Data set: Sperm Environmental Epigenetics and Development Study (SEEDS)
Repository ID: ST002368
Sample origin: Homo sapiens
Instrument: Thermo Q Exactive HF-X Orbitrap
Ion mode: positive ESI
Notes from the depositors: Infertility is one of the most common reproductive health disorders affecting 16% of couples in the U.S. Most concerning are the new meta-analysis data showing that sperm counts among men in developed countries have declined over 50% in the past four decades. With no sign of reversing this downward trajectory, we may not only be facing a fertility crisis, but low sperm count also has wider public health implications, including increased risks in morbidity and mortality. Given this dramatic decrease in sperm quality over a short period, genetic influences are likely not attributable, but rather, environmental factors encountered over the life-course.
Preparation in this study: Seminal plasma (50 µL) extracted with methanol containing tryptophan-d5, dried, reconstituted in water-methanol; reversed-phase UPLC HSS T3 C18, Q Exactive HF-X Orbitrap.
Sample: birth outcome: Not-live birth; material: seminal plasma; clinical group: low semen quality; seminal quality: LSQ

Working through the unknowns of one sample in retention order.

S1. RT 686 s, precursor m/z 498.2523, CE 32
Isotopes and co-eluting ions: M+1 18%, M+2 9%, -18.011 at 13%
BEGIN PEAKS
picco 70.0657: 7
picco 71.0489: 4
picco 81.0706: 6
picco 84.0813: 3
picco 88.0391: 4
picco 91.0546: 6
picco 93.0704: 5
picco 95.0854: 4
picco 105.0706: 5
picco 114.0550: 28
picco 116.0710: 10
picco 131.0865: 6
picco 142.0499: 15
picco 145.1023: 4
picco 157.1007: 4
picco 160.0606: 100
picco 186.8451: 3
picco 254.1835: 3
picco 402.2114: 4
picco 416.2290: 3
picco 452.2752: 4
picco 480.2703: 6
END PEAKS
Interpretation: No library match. No confident formula. Fragments with one fitting formula: 160.0606 C6H10NO4+, 142.0499 C6H8NO3+, 116.0710 C5H10NO2+, 114.0550 C5H8NO2+, 91.0546 C7H7+, 70.0657 C4H8N+.

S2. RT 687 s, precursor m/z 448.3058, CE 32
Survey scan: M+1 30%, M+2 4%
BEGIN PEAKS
picco 69.0700: 2 "C5H9+"
picco 81.0697: 1 "C6H9+"
picco 86.0966: 2 "C5H12N+"
picco 93.0693: 1 "C7H9+"
picco 112.0673: 1
picco 145.1013: 1 "C11H13+"
picco 159.1177: 1 "C12H15+"
picco 169.1010: 1
picco 205.1224: 1 "C13H17O2+"
picco 222.1494: 1 "C13H20NO2+"
picco 236.1665: 1
picco 246.1490: 1 "C15H20NO2+"
picco 290.2133: 2
picco 299.2026: 1
picco 334.2397: 1
picco 336.2171: 1
picco 346.2368: 1 "C21H32NO3+ (loss of C5H10O2)"
picco 360.2553: 1
picco 384.2888: 1 "C25H38NO2+ (loss of CH2O2 + H2O)"
picco 402.3005: 15 "C25H40NO3+ (loss of CH2O2)"
picco 430.2956: 2 "C26H40NO4+ (loss of H2O)"
picco 448.3061: 100 "precursor"
END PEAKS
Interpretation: Likely formula C26H41NO5 ([M+H]+, ion C26H42NO5+).

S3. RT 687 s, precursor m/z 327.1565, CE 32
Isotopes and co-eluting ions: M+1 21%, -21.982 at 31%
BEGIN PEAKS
picco 98.9838: 1
picco 159.0420: 1 "C8H8NaO2+ (loss of C10H16O2)"
picco 197.0961: 1 "C14H13O+ (loss of C4H11NaO3)"
picco 258.0848: 2
picco 281.1526: 1
picco 291.1996: 1
picco 309.1467: 2 "C18H22NaO3+ (loss of H2O)"
picco 327.1564: 100 "precursor"
END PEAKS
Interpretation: Likely formula C18H24O4 ([M+Na]+, ion C18H24NaO4+).

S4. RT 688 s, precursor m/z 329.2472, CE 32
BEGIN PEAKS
picco 81.0698: 9 "C6H9+"
picco 84.9595: 9
picco 91.0543: 8 "C7H7+"
picco 93.0704: 7 "C7H9+"
picco 95.0849: 11 "C7H11+"
picco 98.9844: 39
picco 113.9640: 8
picco 117.0695: 9 "C9H9+"
picco 119.0863: 10 "C9H11+"
picco 121.1012: 7 "C9H13+"
picco 131.0859: 20 "C10H11+ (loss of C12H22O2)"
picco 145.1015: 17 "C11H13+ (loss of C11H20O2)"
picco 159.1168: 12 "C12H15+ (loss of C10H18O2)"
picco 173.1335: 13 "C13H17+ (loss of C9H16O2)"
picco 174.9921: 8
picco 208.8818: 9
picco 297.1843: 8
picco 311.2386: 13
picco 315.0889: 8
picco 329.2475: 100 "precursor"
END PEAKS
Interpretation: The ion is C22H33O2+. The spectrum may be mixed.

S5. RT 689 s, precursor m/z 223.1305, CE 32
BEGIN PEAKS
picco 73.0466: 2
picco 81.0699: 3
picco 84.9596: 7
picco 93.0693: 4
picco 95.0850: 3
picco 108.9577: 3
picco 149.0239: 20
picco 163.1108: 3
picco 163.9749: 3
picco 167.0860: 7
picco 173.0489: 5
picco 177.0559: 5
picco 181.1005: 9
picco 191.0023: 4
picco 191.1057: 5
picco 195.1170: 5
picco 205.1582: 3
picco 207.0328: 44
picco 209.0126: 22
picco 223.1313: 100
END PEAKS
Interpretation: Likely siloxane background ion. The spectrum may be mixed.

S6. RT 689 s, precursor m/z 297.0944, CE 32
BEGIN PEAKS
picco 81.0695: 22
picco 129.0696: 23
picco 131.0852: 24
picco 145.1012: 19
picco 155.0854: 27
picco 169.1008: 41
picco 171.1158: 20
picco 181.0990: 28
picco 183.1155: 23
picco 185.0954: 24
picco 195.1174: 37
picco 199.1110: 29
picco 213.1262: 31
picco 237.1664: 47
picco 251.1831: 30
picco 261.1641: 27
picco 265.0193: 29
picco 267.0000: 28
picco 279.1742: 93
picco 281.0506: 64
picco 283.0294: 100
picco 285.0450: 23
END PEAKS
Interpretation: Tentative composition C12H18NaO7+. The call may need more than this one scan. The spectrum may be mixed.

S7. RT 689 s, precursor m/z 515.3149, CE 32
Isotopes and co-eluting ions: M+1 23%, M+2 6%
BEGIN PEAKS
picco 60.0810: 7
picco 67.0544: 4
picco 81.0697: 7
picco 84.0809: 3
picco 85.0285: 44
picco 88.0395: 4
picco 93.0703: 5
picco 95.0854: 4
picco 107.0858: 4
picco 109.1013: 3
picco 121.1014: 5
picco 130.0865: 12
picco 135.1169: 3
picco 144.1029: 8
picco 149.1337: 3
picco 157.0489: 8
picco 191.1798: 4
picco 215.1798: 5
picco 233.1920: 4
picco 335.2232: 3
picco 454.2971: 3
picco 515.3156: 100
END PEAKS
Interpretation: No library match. No confident formula. Fragments with one fitting formula: 135.1169 C10H15+, 130.0865 C6H12NO2+, 121.1014 C9H13+, 109.1013 C8H13+, 107.0858 C8H11+, 95.0854 C7H11+, 93.0703 C7H9+, 88.0395 C3H6NO2+, 85.0285 C4H5O2+, 84.0809 C5H10N+, 81.0697 C6H9+, 67.0544 C5H7+, 60.0810 C3H10N+.

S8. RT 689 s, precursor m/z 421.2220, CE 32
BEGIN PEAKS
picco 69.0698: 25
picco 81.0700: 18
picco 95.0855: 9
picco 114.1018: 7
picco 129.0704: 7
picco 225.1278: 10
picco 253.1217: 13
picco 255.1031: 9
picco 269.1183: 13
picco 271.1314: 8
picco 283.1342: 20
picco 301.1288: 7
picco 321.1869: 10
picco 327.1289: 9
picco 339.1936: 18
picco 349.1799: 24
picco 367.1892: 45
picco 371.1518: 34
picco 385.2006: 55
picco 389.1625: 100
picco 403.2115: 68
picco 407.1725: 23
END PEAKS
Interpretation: Likely formula C23H32O7 ([M+H]+, ion C23H33O7+). The spectrum may be mixed.

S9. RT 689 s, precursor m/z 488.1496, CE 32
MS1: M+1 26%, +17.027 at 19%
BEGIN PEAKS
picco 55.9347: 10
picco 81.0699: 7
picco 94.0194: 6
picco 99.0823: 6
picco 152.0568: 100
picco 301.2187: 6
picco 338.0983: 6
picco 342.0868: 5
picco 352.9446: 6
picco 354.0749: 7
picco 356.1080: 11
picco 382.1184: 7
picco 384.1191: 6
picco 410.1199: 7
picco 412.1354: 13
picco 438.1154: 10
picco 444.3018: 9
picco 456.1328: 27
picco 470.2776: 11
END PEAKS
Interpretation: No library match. No confident formula. Neutral losses: C5H8O4 to 356.1080. Fragments with one fitting formula: 81.0699 C6H9+.

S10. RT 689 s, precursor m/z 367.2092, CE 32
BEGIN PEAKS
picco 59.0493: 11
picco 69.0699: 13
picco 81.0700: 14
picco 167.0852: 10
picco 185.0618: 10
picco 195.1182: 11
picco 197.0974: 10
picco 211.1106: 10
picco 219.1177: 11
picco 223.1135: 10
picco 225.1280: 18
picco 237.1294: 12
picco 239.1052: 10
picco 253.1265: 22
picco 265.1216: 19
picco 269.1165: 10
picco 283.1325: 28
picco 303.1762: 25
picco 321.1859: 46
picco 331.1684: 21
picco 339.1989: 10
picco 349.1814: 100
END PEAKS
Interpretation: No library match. No confident formula. Fragments with one fitting formula: 81.0700 C6H9+, 69.0699 C5H9+, 59.0493 C3H7O+. The spectrum may be mixed.

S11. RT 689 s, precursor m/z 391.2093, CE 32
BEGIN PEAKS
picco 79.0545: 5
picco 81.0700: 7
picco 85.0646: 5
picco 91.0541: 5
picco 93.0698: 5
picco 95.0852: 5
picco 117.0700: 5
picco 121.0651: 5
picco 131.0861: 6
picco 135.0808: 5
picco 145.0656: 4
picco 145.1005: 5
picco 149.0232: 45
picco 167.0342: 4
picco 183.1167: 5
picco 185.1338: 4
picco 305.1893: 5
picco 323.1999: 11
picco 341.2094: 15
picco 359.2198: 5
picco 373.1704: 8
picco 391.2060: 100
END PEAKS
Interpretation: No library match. No confident formula. Fragments with one fitting formula: 135.0808 C9H11O+, 131.0861 C10H11+, 121.0651 C8H9O+, 117.0700 C9H9+, 95.0852 C7H11+, 93.0698 C7H9+, 91.0541 C7H7+, 85.0646 C5H9O+, 81.0700 C6H9+, 79.0545 C6H7+. The spectrum may be mixed.

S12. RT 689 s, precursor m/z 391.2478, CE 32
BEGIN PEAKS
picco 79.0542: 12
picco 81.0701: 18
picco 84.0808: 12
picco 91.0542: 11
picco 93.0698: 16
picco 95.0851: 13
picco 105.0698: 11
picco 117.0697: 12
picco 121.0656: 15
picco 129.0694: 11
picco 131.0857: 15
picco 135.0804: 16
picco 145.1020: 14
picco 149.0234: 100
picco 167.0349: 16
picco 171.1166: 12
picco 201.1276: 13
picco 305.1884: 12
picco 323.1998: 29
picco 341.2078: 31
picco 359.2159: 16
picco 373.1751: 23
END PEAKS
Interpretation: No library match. No confident formula. Fragments with one fitting formula: 171.1166 C13H15+, 135.0804 C9H11O+, 131.0857 C10H11+, 129.0694 C10H9+, 117.0697 C9H9+, 105.0698 C8H9+, 95.0851 C7H11+, 93.0698 C7H9+, 91.0542 C7H7+, 84.0808 C5H10N+, 81.0701 C6H9+, 79.0542 C6H7+. The spectrum may be mixed.

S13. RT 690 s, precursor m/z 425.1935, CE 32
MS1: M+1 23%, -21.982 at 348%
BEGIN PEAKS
picco 381.2033: 3 "C22H30NaO4+ (loss of CO2)"
picco 407.1783: 1
picco 425.1933: 100 "precursor"
END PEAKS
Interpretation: Tentative composition C23H30NaO6+.

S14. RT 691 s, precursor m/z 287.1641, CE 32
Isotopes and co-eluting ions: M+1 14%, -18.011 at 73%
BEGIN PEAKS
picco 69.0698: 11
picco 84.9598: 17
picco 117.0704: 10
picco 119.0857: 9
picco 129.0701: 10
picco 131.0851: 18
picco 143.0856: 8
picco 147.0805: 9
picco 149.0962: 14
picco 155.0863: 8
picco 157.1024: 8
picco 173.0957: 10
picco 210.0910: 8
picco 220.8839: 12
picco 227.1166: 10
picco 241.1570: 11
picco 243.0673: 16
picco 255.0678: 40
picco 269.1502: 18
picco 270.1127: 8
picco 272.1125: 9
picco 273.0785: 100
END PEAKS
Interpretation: Tentative composition C18H23O3+. A better scan would help confirm this. Some main peaks are unassigned, so the spectrum may be mixed.

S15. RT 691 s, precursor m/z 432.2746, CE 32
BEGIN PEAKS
picco 72.0809: 1 "C4H10N+"
picco 81.0704: 1 "C6H9+"
picco 125.0961: 1 "C8H13O+"
picco 186.1280: 1 "C13H16N+"
picco 188.1431: 1 "C13H18N+"
picco 195.1237: 1 "C8H19O5+"
picco 208.1332: 2 "C12H18NO2+"
picco 220.1335: 1 "C13H18NO2+"
picco 232.1334: 1 "C14H18NO2+"
picco 234.1503: 2
picco 235.1575: 1
picco 274.1758: 1
picco 277.2061: 1
picco 305.1981: 2 "C18H27NO3+•"
picco 320.1856: 1 "C18H26NO4+ (loss of C7H12O)"
picco 334.2029: 1 "C19H28NO4+ (loss of C6H10O)"
picco 344.2225: 2 "C21H30NO3+ (loss of C4H8O2)"
picco 368.2584: 1 "C24H34NO2+ (loss of CH2O2 + H2O)"
picco 386.2679: 5 "C24H36NO3+ (loss of CH2O2)"
picco 390.2276: 6 "C22H32NO5+ (loss of C3H6)"
picco 414.2584: 2
picco 432.2726: 100 "precursor"
END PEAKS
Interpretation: Tentative composition C25H38NO5+. Another ion of the same compound would help confirm this. The spectrum may be mixed.

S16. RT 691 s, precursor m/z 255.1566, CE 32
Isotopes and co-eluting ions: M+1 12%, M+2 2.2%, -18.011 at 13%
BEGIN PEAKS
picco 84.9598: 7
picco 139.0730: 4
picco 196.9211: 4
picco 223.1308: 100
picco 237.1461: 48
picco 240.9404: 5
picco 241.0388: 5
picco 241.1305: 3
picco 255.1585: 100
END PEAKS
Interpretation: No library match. Candidate ion formulas, none certain: C12H24NaO4+ 0.30. Neutral losses: H2O to 237.1461, CH4O to 223.1308.

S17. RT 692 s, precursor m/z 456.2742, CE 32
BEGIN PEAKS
picco 71.0856: 2 "C5H11+"
picco 91.0542: 1 "C7H7+"
picco 99.0800: 2 "C6H11O+"
picco 105.0698: 2 "C8H9+"
picco 117.0697: 1 "C9H9+"
picco 120.0809: 3 "C8H10N+"
picco 131.0857: 6 "C10H11+"
picco 133.1020: 2 "C10H13+"
picco 177.0906: 1 "C11H13O2+"
picco 208.1336: 2 "C12H18NO2+"
picco 250.1591: 1 "C18H20N+"
picco 278.1541: 1 "C19H20NO+ (loss of C8H18O4)"
picco 296.1640: 4 "C19H22NO2+ (loss of C8H16O3)"
picco 356.1041: 2
picco 384.0711: 1
picco 392.2552: 1 "C23H36O5+•"
picco 410.2687: 12 "C26H36NO3+ (loss of CH2O2)"
picco 412.1381: 1
picco 412.2896: 4
picco 438.1153: 3
picco 438.2629: 1 "C27H36NO4+ (loss of H2O)"
picco 456.2738: 100 "precursor"
END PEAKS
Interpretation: Likely formula C27H37NO5 ([M+H]+, ion C27H38NO5+). The spectrum may be mixed.

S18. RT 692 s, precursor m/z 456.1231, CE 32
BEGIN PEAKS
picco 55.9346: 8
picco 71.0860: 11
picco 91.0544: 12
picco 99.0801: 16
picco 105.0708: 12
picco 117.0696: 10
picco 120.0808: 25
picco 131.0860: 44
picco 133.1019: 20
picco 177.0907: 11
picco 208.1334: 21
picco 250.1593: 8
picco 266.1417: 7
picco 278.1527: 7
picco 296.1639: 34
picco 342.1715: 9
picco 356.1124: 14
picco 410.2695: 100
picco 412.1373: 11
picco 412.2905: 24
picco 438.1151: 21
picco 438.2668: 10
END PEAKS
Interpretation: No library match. No confident formula. Fragments with one fitting formula: 133.1019 C10H13+, 131.0860 C10H11+, 120.0808 C8H10N+, 117.0696 C9H9+, 99.0801 C6H11O+, 91.0544 C7H7+, 71.0860 C5H11+. The spectrum may be mixed.

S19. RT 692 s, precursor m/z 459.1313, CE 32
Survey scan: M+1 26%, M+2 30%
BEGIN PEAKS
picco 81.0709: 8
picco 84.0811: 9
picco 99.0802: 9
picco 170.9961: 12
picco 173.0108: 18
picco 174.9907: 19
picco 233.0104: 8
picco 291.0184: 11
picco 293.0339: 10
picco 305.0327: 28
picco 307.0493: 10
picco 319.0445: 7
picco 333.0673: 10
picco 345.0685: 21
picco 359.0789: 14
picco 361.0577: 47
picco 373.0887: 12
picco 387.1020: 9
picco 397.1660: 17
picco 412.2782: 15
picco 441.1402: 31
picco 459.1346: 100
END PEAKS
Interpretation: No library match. No confident formula. Fragments with one fitting formula: 99.0802 C6H11O+, 84.0811 C5H10N+.

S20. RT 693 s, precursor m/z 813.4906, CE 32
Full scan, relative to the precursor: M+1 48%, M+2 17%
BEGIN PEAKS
picco 67.0546: 4
picco 81.0700: 6 "C6H9+"
picco 84.0448: 6 "C4H6NO+"
picco 84.0809: 3
picco 85.0651: 5 "C5H9O+"
picco 95.0858: 3
picco 101.0714: 4 "C4H9N2O+"
picco 130.0503: 14 "C5H8NO3+"
picco 666.4385: 8 "C40H60NO7+ (loss of C5H9NO4)"
picco 777.4730: 8
picco 795.4803: 100 "C45H67N2O10+ (loss of H2O)"
picco 813.4960: 13 "precursor"
END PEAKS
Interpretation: Tentative composition C45H69N2O11+. Another ion of the same compound would help confirm this.

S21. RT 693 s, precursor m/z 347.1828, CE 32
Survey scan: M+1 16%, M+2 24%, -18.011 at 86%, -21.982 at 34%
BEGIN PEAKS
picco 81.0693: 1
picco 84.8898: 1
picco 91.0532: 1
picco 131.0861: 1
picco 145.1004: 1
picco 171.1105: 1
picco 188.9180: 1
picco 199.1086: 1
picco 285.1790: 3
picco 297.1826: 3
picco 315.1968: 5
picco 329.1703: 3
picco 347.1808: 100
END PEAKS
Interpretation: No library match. No confident formula. Fragments with one fitting formula: 131.0861 C10H11+, 81.0693 C6H9+.

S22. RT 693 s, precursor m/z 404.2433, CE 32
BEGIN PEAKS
picco 71.0858: 2 "C5H11+"
picco 81.0701: 3 "C6H9+"
picco 99.0800: 2 "C6H11O+"
picco 160.0758: 9 "C10H10NO+"
picco 161.0841: 3 "C10H11NO+•"
picco 162.0908: 1 "C10H12NO+"
picco 178.0865: 16 "C10H12NO2+"
picco 186.0915: 4 "C12H12NO+"
picco 226.1271: 2
picco 236.1082: 2
picco 252.1391: 2
picco 254.1157: 2 "C13H18O5+•"
picco 260.1650: 6 "C16H22NO2+ (loss of C7H12O3)"
picco 270.1487: 2 "C17H20NO2+ (loss of C6H14O3)"
picco 272.1673: 4
picco 277.1695: 1
picco 284.1667: 4
picco 322.1940: 2 "C22H26O2+•"
picco 350.2016: 5
picco 368.2101: 5
picco 386.2256: 7
picco 404.2426: 100 "precursor"
END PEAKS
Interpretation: Tentative composition C23H34NO5+. The spectrum may be mixed.
